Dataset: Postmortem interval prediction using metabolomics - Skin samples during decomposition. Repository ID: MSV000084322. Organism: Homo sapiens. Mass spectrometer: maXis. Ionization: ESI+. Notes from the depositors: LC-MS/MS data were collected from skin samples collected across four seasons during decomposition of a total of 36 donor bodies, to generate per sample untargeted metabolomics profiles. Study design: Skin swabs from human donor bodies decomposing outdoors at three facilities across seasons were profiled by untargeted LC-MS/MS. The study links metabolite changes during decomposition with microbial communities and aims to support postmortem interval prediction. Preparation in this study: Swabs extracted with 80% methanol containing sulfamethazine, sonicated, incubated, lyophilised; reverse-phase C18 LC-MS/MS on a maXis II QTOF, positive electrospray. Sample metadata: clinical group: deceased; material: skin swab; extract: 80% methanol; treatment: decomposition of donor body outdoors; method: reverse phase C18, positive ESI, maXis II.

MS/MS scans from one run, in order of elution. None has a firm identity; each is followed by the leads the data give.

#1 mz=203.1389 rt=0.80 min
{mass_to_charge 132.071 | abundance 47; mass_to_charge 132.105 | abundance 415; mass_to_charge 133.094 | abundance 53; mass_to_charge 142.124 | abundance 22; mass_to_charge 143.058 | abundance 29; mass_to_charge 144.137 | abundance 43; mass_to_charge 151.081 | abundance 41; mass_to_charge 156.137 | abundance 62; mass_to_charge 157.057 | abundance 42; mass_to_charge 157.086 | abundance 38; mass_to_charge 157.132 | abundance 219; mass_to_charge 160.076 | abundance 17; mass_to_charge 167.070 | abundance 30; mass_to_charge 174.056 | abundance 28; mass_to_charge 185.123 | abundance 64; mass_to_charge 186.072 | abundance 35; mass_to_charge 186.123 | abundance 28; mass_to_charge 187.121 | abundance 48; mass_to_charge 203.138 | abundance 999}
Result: Composition C9H19N2O3+; not identified further. A better scan would help confirm this.

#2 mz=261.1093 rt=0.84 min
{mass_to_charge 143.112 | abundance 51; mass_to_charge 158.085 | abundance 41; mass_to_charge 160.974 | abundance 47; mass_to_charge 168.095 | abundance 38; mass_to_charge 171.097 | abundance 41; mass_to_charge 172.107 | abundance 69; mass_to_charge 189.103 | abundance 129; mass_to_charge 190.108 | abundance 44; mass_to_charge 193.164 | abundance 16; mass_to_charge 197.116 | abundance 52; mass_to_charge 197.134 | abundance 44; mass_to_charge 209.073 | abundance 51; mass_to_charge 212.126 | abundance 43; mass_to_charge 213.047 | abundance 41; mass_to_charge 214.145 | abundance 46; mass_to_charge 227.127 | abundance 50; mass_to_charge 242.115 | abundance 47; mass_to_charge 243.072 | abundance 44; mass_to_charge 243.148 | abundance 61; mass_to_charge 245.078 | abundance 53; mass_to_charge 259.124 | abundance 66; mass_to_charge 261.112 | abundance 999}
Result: Tentative composition C15H17O4+. A better scan would help confirm this.

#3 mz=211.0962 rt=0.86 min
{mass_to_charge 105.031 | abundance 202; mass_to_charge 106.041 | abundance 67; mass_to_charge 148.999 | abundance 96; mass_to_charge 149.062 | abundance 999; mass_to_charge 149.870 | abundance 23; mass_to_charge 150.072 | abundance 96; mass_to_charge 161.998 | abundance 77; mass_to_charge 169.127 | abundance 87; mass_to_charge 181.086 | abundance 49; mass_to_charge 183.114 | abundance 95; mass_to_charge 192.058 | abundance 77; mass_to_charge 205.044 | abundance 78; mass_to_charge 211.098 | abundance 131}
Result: Composition C11H15O4+; not identified further. A better scan would help confirm this. Much of the strong signal is not assigned to this ion.

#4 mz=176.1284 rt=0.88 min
{mass_to_charge 86.058 | abundance 92; mass_to_charge 98.099 | abundance 122; mass_to_charge 116.106 | abundance 156 | ann C6H14NO+ (C2H4O2 lost); mass_to_charge 123.088 | abundance 50; mass_to_charge 158.118 | abundance 128 | ann C8H16NO2+ (H2O lost); mass_to_charge 159.040 | abundance 83; mass_to_charge 159.127 | abundance 106; mass_to_charge 176.127 | abundance 999 | ann precursor}
Result: Ion C8H18NO3+, likely [M+H]+ of C8H17NO3; structure open.
Structure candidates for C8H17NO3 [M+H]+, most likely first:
Desosamine, CC(O)CC(C(O)C=O)N(C)C (0.07)
CC(=O)OC(C)CNCC(C)O (in silico) (0.03)
not listed (0.90)

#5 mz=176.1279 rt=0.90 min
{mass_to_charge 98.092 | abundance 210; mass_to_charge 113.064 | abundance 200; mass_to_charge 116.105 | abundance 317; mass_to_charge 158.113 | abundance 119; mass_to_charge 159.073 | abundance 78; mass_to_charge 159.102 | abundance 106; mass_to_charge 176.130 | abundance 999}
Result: Ion C8H18NO3+, likely [M+H]+ of C8H17NO3; structure open.

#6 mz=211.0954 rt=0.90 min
{mass_to_charge 87.049 | abundance 55; mass_to_charge 89.058 | abundance 64 | ann C4H9O2+ (C7H6O2 lost); mass_to_charge 105.036 | abundance 444; mass_to_charge 137.064 | abundance 75; mass_to_charge 149.023 | abundance 57 | ann C8H5O3+ (C3H10O lost); mass_to_charge 149.059 | abundance 999 | ann C9H9O2+ (C2H6O2 lost); mass_to_charge 150.016 | abundance 47; mass_to_charge 150.042 | abundance 52; mass_to_charge 150.059 | abundance 20; mass_to_charge 151.111 | abundance 89; mass_to_charge 152.075 | abundance 94; mass_to_charge 171.037 | abundance 75; mass_to_charge 177.168 | abundance 77; mass_to_charge 179.060 | abundance 57; mass_to_charge 187.024 | abundance 56; mass_to_charge 193.084 | abundance 69; mass_to_charge 195.095 | abundance 71; mass_to_charge 195.113 | abundance 69; mass_to_charge 211.099 | abundance 295 | ann precursor}
Result: Tentative composition C11H15O4+.
Structure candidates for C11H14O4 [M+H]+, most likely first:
2-(2-Hydroxyethoxy)ethyl benzoate, O=C(OCCOCCO)c1ccccc1 (0.38)
not listed (0.62)

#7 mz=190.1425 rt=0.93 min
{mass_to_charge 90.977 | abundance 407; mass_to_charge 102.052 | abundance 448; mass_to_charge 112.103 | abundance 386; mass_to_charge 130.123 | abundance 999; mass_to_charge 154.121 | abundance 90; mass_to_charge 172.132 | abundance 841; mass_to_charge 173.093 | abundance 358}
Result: Neutral losses: H2O to 172.132, C2H4O2 to 130.123.

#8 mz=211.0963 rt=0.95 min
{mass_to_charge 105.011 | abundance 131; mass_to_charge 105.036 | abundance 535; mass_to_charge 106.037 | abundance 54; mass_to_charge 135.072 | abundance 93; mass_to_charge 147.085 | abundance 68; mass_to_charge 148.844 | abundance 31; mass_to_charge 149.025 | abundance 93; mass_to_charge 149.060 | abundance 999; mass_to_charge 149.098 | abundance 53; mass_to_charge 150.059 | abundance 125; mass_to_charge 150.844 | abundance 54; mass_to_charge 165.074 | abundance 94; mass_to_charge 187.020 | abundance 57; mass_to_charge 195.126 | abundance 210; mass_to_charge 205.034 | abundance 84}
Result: Composition C11H15O4+; not identified further. A better scan would help confirm this.

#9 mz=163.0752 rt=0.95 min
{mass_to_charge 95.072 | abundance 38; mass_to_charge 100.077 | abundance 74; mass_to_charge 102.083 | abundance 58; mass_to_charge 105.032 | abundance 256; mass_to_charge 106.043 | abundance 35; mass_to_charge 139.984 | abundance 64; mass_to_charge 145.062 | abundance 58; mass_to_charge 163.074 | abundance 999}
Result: Composition C10H11O2+; not identified further. A better scan would help confirm this.

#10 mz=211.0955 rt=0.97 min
{mass_to_charge 105.019 | abundance 127 | ann C3H5O4+ (C8H10 lost); mass_to_charge 105.035 | abundance 849 | ann C7H5O+ (C4H10O3 lost); mass_to_charge 111.040 | abundance 186; mass_to_charge 149.020 | abundance 143; mass_to_charge 149.044 | abundance 484; mass_to_charge 149.059 | abundance 999 | ann C9H9O2+ (C2H6O2 lost); mass_to_charge 150.073 | abundance 31; mass_to_charge 165.093 | abundance 118; mass_to_charge 195.114 | abundance 150; mass_to_charge 211.098 | abundance 334 | ann precursor}
Result: Tentative composition C11H15O4+.
Structure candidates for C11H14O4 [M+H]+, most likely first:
2-(2-Hydroxyethoxy)ethyl benzoate, O=C(OCCOCCO)c1ccccc1 (0.43)
2-(methoxymethoxy)ethyl benzoate, COCOCCOC(=O)c1ccccc1 (0.04)
not listed (0.53)

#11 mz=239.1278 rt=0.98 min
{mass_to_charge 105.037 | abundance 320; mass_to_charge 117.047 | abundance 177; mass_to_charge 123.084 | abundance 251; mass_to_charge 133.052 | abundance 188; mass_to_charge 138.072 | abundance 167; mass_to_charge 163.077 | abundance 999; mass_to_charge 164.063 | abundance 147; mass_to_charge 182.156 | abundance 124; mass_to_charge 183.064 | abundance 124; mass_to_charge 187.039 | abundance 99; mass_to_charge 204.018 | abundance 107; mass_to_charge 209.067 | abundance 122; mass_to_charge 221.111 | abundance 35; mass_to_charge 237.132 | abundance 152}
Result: Composition C13H19O4+; not identified further. A better scan would help confirm this.

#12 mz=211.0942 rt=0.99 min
{mass_to_charge 77.062 | abundance 87; mass_to_charge 105.012 | abundance 78; mass_to_charge 105.032 | abundance 566 | ann C7H5O+ benzoyl; mass_to_charge 116.010 | abundance 29; mass_to_charge 117.000 | abundance 100; mass_to_charge 123.118 | abundance 97 | ann C9H15+ (C2O4 lost); mass_to_charge 149.061 | abundance 999 | ann C9H9O2+ (*CCOC(=O)c1ccccc1); mass_to_charge 150.042 | abundance 59; mass_to_charge 150.068 | abundance 110; mass_to_charge 150.170 | abundance 17; mass_to_charge 166.954 | abundance 71; mass_to_charge 188.040 | abundance 43; mass_to_charge 194.074 | abundance 59; mass_to_charge 195.108 | abundance 64; mass_to_charge 197.019 | abundance 69; mass_to_charge 205.013 | abundance 72; mass_to_charge 211.097 | abundance 362 | ann precursor}
Result: Likely 2-(2-Hydroxyethoxy)ethyl benzoate, O=C(OCCOCCO)c1ccccc1 (C11H14O4, [M+H]+). Likely class: Benzene and substituted derivatives. A better scan would help confirm this.
Structure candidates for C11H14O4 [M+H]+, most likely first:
2-(2-Hydroxyethoxy)ethyl benzoate, O=C(OCCOCCO)c1ccccc1 (0.77)
not listed (0.23)

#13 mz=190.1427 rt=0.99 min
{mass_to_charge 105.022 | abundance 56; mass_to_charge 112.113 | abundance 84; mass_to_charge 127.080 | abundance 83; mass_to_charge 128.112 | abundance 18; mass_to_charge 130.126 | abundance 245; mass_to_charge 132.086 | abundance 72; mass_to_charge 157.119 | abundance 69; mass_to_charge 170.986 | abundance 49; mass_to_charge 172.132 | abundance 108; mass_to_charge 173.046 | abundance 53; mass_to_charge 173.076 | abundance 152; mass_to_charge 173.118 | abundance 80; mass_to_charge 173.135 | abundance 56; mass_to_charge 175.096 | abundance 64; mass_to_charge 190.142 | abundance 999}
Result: Tentative composition C9H20NO3+. Another ion of the same compound would help confirm this.

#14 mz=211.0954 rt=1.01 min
{mass_to_charge 77.037 | abundance 61; mass_to_charge 105.034 | abundance 233 | ann C7H5O+ benzoyl; mass_to_charge 135.044 | abundance 39; mass_to_charge 149.021 | abundance 49; mass_to_charge 149.061 | abundance 999 | ann C9H9O2+ (*CCOC(=O)c1ccccc1); mass_to_charge 150.056 | abundance 80; mass_to_charge 151.122 | abundance 47; mass_to_charge 177.134 | abundance 37; mass_to_charge 178.977 | abundance 57; mass_to_charge 195.047 | abundance 36; mass_to_charge 211.098 | abundance 147 | ann precursor}
Result: Likely 2-(2-Hydroxyethoxy)ethyl benzoate, O=C(OCCOCCO)c1ccccc1 (C11H14O4, [M+H]+). Likely class: Benzene and substituted derivatives.
Structure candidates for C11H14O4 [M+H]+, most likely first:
2-(2-Hydroxyethoxy)ethyl benzoate, O=C(OCCOCCO)c1ccccc1 (0.80)
not listed (0.20)

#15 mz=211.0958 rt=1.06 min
{mass_to_charge 105.036 | abundance 225; mass_to_charge 106.032 | abundance 91; mass_to_charge 149.006 | abundance 80; mass_to_charge 149.060 | abundance 999 | ann C9H9O2+ (*CCOC(=O)c1ccccc1); mass_to_charge 150.061 | abundance 250; mass_to_charge 152.125 | abundance 68; mass_to_charge 168.987 | abundance 79; mass_to_charge 176.113 | abundance 109; mass_to_charge 191.126 | abundance 80; mass_to_charge 193.128 | abundance 102; mass_to_charge 195.084 | abundance 55; mass_to_charge 197.013 | abundance 86; mass_to_charge 211.093 | abundance 166}
Result: Likely 2-(2-Hydroxyethoxy)ethyl benzoate, O=C(OCCOCCO)c1ccccc1 (C11H14O4, [M+H]+). Likely class: Benzene and substituted derivatives. A better scan would help confirm this.
Structure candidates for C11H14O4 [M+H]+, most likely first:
2-(2-Hydroxyethoxy)ethyl benzoate, O=C(OCCOCCO)c1ccccc1 (0.74)
not listed (0.26)

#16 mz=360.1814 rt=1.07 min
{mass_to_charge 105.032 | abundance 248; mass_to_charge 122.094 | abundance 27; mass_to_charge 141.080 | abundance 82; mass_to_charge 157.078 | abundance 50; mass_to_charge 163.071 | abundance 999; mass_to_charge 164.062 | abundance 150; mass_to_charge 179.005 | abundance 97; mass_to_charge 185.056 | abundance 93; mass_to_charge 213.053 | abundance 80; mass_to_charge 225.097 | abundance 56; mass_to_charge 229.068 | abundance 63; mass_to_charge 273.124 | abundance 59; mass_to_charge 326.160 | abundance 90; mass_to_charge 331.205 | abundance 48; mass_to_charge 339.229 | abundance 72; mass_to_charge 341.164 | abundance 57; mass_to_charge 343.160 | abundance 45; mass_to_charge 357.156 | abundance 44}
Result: Tentative composition C20H26NO5+. A better scan would help confirm this. Much of the strong signal is not assigned to this ion.

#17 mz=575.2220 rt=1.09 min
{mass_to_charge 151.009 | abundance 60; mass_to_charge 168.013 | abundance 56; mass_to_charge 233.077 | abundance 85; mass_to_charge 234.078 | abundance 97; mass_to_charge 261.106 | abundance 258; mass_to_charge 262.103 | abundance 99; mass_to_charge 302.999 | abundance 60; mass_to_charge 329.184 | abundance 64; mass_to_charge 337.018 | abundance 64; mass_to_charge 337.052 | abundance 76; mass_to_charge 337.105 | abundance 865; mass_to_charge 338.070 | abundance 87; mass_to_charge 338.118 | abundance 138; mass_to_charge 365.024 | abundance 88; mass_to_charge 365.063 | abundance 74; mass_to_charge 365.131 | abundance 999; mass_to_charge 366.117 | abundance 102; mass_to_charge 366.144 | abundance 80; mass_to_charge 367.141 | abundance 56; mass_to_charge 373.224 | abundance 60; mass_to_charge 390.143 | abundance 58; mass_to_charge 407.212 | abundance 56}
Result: Tentative composition C31H36NaO9+. A better scan would help confirm this. Much of the strong signal is not assigned to this ion.

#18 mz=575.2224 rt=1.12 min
{mass_to_charge 149.062 | abundance 58; mass_to_charge 170.081 | abundance 43; mass_to_charge 227.017 | abundance 72; mass_to_charge 233.082 | abundance 112 | ann C13H13O4+; mass_to_charge 261.108 | abundance 404 | ann C13H18NaO4+; mass_to_charge 262.117 | abundance 65; mass_to_charge 303.012 | abundance 45; mass_to_charge 315.149 | abundance 48; mass_to_charge 337.039 | abundance 84; mass_to_charge 337.106 | abundance 818; mass_to_charge 337.195 | abundance 43; mass_to_charge 338.099 | abundance 175; mass_to_charge 339.092 | abundance 43; mass_to_charge 352.180 | abundance 57; mass_to_charge 361.152 | abundance 43 | ann C16H25O9+; mass_to_charge 365.034 | abundance 39; mass_to_charge 365.135 | abundance 999; mass_to_charge 366.032 | abundance 42; mass_to_charge 366.138 | abundance 129; mass_to_charge 414.130 | abundance 59; mass_to_charge 532.188 | abundance 43; mass_to_charge 555.123 | abundance 49}
Result: Ion C31H36NaO9+, likely [M+Na]+ of C31H36O9; structure open.

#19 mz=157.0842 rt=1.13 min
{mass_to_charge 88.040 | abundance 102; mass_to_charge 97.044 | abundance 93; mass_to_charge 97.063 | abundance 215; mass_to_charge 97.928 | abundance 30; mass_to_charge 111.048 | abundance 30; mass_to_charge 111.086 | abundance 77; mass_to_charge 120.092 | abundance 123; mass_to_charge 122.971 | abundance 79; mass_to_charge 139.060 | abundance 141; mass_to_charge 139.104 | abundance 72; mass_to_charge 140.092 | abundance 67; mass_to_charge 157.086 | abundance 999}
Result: Tentative composition C8H13O3+. A better scan would help confirm this.

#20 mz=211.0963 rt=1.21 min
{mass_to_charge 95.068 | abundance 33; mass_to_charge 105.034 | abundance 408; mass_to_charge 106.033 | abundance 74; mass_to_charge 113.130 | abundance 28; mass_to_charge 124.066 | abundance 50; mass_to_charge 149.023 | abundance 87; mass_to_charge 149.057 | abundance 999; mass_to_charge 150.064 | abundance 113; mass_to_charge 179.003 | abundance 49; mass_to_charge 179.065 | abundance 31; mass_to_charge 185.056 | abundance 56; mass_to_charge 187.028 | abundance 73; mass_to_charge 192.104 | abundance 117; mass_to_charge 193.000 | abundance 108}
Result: Composition C11H15O4+; not identified further. A better scan would help confirm this. Much of the strong signal is not assigned to this ion.

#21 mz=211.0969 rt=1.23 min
{mass_to_charge 105.029 | abundance 146; mass_to_charge 105.136 | abundance 32; mass_to_charge 149.017 | abundance 55; mass_to_charge 149.060 | abundance 999 | ann C9H9O2+ (*CCOC(=O)c1ccccc1); mass_to_charge 150.062 | abundance 127; mass_to_charge 168.116 | abundance 52; mass_to_charge 169.096 | abundance 89; mass_to_charge 192.081 | abundance 77; mass_to_charge 197.019 | abundance 93}
Result: Likely 2-(2-Hydroxyethoxy)ethyl benzoate, O=C(OCCOCCO)c1ccccc1 (C11H14O4, [M+H]+). Likely class: Benzene and substituted derivatives. A better scan would help confirm this.
Structure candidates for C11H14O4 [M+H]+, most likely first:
2-(2-Hydroxyethoxy)ethyl benzoate, O=C(OCCOCCO)c1ccccc1 (0.76)
not listed (0.24)

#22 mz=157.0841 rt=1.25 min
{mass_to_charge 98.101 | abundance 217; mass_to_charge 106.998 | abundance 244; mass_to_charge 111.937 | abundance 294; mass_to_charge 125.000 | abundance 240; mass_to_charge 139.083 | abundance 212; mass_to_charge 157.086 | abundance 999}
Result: Tentative composition C8H13O3+. A better scan would help confirm this.
